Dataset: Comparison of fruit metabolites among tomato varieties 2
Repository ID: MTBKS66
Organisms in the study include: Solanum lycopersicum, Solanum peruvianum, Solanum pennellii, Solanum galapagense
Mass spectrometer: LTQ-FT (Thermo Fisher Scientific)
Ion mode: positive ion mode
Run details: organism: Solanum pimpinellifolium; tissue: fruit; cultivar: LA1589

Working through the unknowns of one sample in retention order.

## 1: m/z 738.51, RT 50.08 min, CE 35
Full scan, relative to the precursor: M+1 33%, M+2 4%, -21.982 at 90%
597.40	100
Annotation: Ion formula probably C41H73NO8P+. This scan alone may not settle the call.

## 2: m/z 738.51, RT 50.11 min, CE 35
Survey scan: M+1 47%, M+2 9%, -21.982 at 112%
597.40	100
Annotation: Ion formula probably C41H73NO8P+. This scan alone may not settle the call.

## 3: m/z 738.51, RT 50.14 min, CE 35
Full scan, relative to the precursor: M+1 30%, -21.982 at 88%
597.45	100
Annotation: Ion formula probably C41H73NO8P+. This scan alone may not settle the call.

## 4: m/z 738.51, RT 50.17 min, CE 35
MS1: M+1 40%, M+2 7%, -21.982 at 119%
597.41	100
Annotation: Ion formula probably C41H73NO8P+. This scan alone may not settle the call.

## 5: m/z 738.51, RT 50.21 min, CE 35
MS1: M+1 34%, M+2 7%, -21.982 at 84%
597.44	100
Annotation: Ion formula probably C41H73NO8P+. This scan alone may not settle the call.

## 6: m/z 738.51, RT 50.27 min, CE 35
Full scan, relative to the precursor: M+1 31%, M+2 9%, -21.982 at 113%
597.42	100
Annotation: Ion formula probably C41H73NO8P+. This scan alone may not settle the call.

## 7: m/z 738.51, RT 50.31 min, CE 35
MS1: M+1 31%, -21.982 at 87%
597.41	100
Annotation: Ion formula probably C41H73NO8P+. This scan alone may not settle the call.

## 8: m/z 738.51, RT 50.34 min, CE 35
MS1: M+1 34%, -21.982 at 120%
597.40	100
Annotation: Ion formula probably C41H73NO8P+. This scan alone may not settle the call.

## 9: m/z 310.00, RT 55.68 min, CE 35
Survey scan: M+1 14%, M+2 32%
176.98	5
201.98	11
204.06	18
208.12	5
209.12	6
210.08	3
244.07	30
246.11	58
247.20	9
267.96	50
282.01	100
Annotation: Reads as inorganic or metal-containing ion. This scan alone may not settle the call.

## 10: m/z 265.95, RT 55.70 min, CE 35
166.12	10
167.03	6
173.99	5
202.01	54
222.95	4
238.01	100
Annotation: Reads as inorganic or metal-containing ion. This scan alone may not settle the call.

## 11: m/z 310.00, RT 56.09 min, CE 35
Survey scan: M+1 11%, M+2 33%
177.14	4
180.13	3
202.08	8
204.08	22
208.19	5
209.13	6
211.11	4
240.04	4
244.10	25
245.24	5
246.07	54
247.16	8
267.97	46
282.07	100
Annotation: Reads as inorganic or metal-containing ion. This scan alone may not settle the call.

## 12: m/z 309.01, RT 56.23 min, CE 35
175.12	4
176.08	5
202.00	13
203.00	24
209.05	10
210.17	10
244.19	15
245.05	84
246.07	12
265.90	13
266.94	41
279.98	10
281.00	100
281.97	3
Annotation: Reads as inorganic or metal-containing ion. This scan alone may not settle the call.

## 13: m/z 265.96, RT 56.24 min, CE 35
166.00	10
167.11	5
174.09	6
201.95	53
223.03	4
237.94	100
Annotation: Reads as inorganic or metal-containing ion. This scan alone may not settle the call.

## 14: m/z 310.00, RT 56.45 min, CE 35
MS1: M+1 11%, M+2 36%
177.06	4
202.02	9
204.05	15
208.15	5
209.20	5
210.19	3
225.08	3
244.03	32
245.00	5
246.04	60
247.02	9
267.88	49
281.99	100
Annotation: Reads as inorganic or metal-containing ion. This scan alone may not settle the call.

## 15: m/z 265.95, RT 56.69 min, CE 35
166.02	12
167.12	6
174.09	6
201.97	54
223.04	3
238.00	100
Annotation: Reads as inorganic or metal-containing ion. This scan alone may not settle the call.
